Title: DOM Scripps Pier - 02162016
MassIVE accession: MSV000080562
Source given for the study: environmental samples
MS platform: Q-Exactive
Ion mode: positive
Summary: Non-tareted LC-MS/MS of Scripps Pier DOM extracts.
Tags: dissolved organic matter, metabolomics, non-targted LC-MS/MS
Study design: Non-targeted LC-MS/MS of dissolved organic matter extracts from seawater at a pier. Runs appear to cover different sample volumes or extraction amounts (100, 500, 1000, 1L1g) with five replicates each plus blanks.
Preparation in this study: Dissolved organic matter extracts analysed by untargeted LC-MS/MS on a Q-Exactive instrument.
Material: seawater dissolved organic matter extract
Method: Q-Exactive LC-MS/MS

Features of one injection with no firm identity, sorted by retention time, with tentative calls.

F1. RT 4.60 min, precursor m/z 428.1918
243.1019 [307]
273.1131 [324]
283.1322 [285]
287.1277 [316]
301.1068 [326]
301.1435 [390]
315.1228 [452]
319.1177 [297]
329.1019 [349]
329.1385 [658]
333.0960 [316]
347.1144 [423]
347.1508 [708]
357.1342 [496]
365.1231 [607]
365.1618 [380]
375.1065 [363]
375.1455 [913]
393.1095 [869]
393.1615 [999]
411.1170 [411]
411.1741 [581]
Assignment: Unassigned.

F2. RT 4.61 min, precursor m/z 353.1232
157.1014 [280] C12H13+ loss of C5H8O8
173.0957 [255] C12H13O+ loss of C5H8O7
187.1120 [246] C13H15O+ loss of C4H6O7
201.0915 [290] C13H13O2+ loss of C4H8O6
215.1071 [355] C14H15O2+ loss of C3H6O6
217.1228 [228] C14H17O2+ loss of C3H4O6
229.1224 [329] C15H17O2+ loss of C2H4O6
243.1007 [323]
243.1380 [280]
247.0949 [254]
271.1330 [316]
275.0906 [254]
289.1078 [443] C16H17O5+ loss of CH2O2 + H2O
289.1432 [441]
307.1182 [332] C16H19O6+ loss of CH2O2
317.1022 [283] C17H17O6+ loss of 2 H2O
317.1388 [382]
321.1435 [367]
335.1136 [490] C17H19O7+ loss of H2O
335.1512 [480]
336.1445 [284]
353.1231 [999] C17H21O8+ (precursor)
Assignment: Ion C17H21O8+, likely [M+H]+ of C17H20O8; structure open.

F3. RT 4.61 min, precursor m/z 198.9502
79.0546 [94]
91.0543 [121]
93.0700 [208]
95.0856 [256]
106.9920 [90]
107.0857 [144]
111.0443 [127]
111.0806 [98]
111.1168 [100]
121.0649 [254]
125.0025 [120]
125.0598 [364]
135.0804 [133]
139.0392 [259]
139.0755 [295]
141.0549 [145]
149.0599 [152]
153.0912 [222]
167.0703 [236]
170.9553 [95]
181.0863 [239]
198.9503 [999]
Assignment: Best ion formula, uncertain: C6H4BrN2O+. Another ion of the same compound would help confirm this. Much of the strong signal is not assigned to this ion.

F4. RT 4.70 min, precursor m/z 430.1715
99.0443 [412] C5H7O2+
229.0865 [340] C14H13O3+
257.1181 [342] C16H17O3+ loss of C3H11NO7
271.0961 [304] C16H15O4+ loss of C3H13NO6
285.1126 [403] C17H17O4+ loss of C2H11NO6
289.1068 [553] C16H17O5+ loss of C3H11NO5
303.1223 [479] C17H19O5+ loss of C2H9NO5
317.1013 [434] C17H17O6+ loss of C2H11NO4
321.1330 [416] C17H21O6+ loss of C2H7NO4
331.1175 [534] C18H19O6+ loss of CH9NO4
331.1538 [425]
335.1136 [362] C17H19O7+ loss of C2H9NO3
349.1287 [966] C18H21O7+ loss of CH7NO3
359.1505 [462]
363.1078 [368] C18H19O8+ loss of CH9NO2
367.1402 [565] C18H23O8+ loss of CH5NO2
377.1190 [793]
377.1679 [501] C16H27NO9+•
381.1179 [369] C18H21O9+ loss of CH7NO
395.1297 [999]
395.1718 [548]
413.1389 [519]
Assignment: Ion formula C19H28NO10+; adduct and structure open.

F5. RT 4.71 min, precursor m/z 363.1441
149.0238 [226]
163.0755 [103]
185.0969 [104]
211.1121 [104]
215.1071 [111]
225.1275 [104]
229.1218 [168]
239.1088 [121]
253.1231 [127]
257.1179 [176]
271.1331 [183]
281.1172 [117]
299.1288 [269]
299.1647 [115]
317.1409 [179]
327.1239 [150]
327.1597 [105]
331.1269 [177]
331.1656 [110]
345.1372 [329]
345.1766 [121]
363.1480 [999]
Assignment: Mass differences fit 2 H2O to 327.1239, CH2O2 + H2O to 299.1288.

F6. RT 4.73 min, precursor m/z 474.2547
87.0443 [47] C4H7O2+
89.0599 [47] C4H9O2+
103.0392 [524] C4H7O3+
103.0755 [76] C5H11O2+
117.0548 [999] C5H9O3+
133.0861 [45] C6H13O3+
147.0657 [56] C6H11O4+
161.0812 [120] C7H13O4+
474.2554 [43] C19H40NO12+ (precursor)
Assignment: [M+NH4]+ of C19H36O12, probably COC(=O)COCCOCCOCCOCCOCCOCCOCCOCC(=O)O. Likely class: Carboxylic acids and derivatives.
Candidates for C19H36O12 [M+NH4]+, with the chance of each: COC(=O)COCCOCCOCCOCCOCCOCCOCCOCC(=O)O (0.72); something else (0.28)

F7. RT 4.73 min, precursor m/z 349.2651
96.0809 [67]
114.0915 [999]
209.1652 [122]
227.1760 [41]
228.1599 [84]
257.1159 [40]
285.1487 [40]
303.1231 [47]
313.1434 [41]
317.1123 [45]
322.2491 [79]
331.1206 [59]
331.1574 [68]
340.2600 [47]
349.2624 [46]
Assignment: Small ions: 114.0915 C6H12NO+, 96.0809 C6H10N+.

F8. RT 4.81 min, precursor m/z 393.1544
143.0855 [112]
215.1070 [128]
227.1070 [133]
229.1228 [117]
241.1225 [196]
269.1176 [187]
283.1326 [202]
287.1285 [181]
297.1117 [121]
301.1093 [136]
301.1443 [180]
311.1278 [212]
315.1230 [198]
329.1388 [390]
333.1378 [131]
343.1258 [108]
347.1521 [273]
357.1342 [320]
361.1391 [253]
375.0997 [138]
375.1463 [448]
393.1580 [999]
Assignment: Mass differences fit 2 H2O to 357.1342, CH2O2 + H2O to 329.1388. Small ions: 143.0855 C11H11+.

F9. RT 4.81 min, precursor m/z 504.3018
87.0443 [43] C4H7O2+
89.0599 [383] C4H9O2+
117.0548 [999] C5H9O3+
133.0861 [261] C6H13O3+
161.0813 [125] C7H13O4+
177.1122 [67] C8H17O4+
487.2757 [60] C21H43O12+ loss of NH3
Assignment: [M+NH4]+ of C21H42O12, probably COC(=O)COCCOCCOCCOCCOCCOCCOCCOCCOCCO. Likely class: Carboxylic acids and derivatives.
Candidates for C21H42O12 [M+NH4]+, with the chance of each: COC(=O)COCCOCCOCCOCCOCCOCCOCCOCCOCCO (0.78); something else (0.22)

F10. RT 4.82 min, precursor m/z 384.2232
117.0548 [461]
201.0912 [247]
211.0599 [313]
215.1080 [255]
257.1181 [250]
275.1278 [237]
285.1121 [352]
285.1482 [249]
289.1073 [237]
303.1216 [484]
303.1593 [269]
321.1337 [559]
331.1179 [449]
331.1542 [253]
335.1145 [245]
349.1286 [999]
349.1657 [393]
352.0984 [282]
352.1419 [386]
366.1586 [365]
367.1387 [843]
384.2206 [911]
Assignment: Small ions: 117.0548 C5H9O3+.

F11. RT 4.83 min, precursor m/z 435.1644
83.0494 [337] C5H7O+
95.0493 [365] C6H7O+
109.0646 [348] C7H9O+
159.0808 [311] C11H11O+
161.0963 [304] C11H13O+
211.1120 [329] C15H15O+
265.1219 [308] C18H17O2+ loss of C4H10O7
297.1487 [314] C19H21O3+ loss of C3H6O6
311.1288 [418] C19H19O4+ loss of C3H8O5
325.1446 [508] C20H21O4+ loss of C2H6O5
329.1383 [338] C19H21O5+ loss of C3H6O4
343.1565 [383]
353.1402 [399] C21H21O5+ loss of CH6O4
357.1361 [341]
371.1125 [331] C20H19O7+ loss of C2H8O2
371.1525 [499]
375.1492 [317]
389.1230 [304] C20H21O8+ loss of C2H6O
389.1635 [329]
399.1438 [773] C22H23O7+ loss of 2 H2O
403.1480 [623]
417.1567 [999] C22H25O8+ loss of H2O
Assignment: Ion C22H27O9+, likely [M+H]+ of C22H26O9; structure open. Likely class: Prenol lipids.

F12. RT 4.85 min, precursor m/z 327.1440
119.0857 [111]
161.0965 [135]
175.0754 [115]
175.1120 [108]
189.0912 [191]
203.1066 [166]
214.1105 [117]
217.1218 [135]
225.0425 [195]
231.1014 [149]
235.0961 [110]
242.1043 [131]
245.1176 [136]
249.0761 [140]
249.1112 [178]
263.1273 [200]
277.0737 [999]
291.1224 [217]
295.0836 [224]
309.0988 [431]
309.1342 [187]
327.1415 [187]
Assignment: Ion C16H23O7+, likely [M+H]+ of C16H22O7; structure open.

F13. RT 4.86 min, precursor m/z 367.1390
173.0965 [222] C12H13O+ loss of C6H10O7
199.1119 [202] C14H15O+ loss of C4H8O7
215.1066 [285] C14H15O2+ loss of C4H8O6
229.1220 [269] C15H17O2+ loss of C3H6O6
243.1017 [266] C15H15O3+ loss of C3H8O5
243.1385 [197] C16H19O2+ loss of C2H4O6
257.1171 [270] C16H17O3+ loss of C2H6O5
261.1109 [214]
275.1284 [251] C16H19O4+ loss of C2H4O4
285.1122 [302] C17H17O4+ loss of CH6O4
285.1482 [278]
289.1076 [230] C16H17O5+ loss of C2H6O3
303.1230 [447] C17H19O5+ loss of CH2O2 + H2O
303.1590 [233]
307.1225 [203]
321.1338 [326] C17H21O6+ loss of CH2O2
331.1171 [325] C18H19O6+ loss of 2 H2O
331.1547 [264]
335.1209 [410]
335.1604 [229]
349.1295 [638] C18H21O7+ loss of H2O
367.1397 [999] C18H23O8+ (precursor)
Assignment: Ion C18H23O8+, likely [M+H]+ of C18H22O8; structure open.
Candidates for C18H22O8 [M+H]+, with the chance of each: CC(O)c1oc(=O)cc2c1CC1OC(=O)C3(C)C(O)C(O)C(O)C2(C)C13 (in silico) (0.05); CC(O)C1OC(=O)CC2=C1C(O)C1OC(=O)C3(C)C(O)C4OC4C2(C)C13 (0.04); CCC1OC(=O)C=C2C3(C)C(O)C(O)C(O)C4(C)C(=O)OC(C43)C3OC213 (in silico) (0.03); something else (0.88)

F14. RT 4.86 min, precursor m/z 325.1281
159.0810 [242] C11H11O+ loss of C5H10O6
173.0967 [414] C12H13O+ loss of C4H8O6
177.0909 [292] C11H13O2+ loss of C5H8O5
187.1120 [250] C13H15O+ loss of C3H6O6
191.1066 [299] C12H15O2+ loss of C4H6O5
201.0911 [361] C13H13O2+ loss of C3H8O5
205.0854 [238] C12H13O3+ loss of C4H8O4
205.1215 [223]
215.1074 [366] C14H15O2+ loss of C2H6O5
219.1013 [342] C13H15O3+ loss of C3H6O4
233.1169 [373] C14H17O3+ loss of C2H4O4
243.1017 [231] C15H15O3+ loss of CH6O4
247.0946 [331]
261.1118 [527] C15H17O4+ loss of CH2O2 + H2O
265.1086 [260] C14H17O5+ loss of C2H4O2
279.1233 [377] C15H19O5+ loss of CH2O2
289.1072 [375] C16H17O5+ loss of 2 H2O
289.1434 [285]
306.9953 [618]
307.1186 [614] C16H19O6+ loss of H2O
307.1559 [336]
325.1278 [999] C16H21O7+ (precursor)
Assignment: Ion C16H21O7+, likely [M+H]+ of C16H20O7; structure open.

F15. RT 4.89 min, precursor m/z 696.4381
87.0442 [167] C4H7O2+
89.0598 [999] C4H9O2+
131.0704 [59] C6H11O3+
133.0860 [621] C6H13O3+
177.1124 [192] C8H17O4+
679.4136 [45] C30H63O16+ loss of NH3
Assignment: [M+NH4]+ of C30H62O16, probably HO-PEG15-OH, OCCOCCOCCOCCOCCOCCOCCOCCOCCOCCOCCOCCOCCOCCOCCO. Likely class: Organooxygen compounds.
Candidates for C30H62O16 [M+NH4]+, with the chance of each: HO-PEG15-OH, OCCOCCOCCOCCOCCOCCOCCOCCOCCOCCOCCOCCOCCOCCOCCO (0.89); something else (0.11)
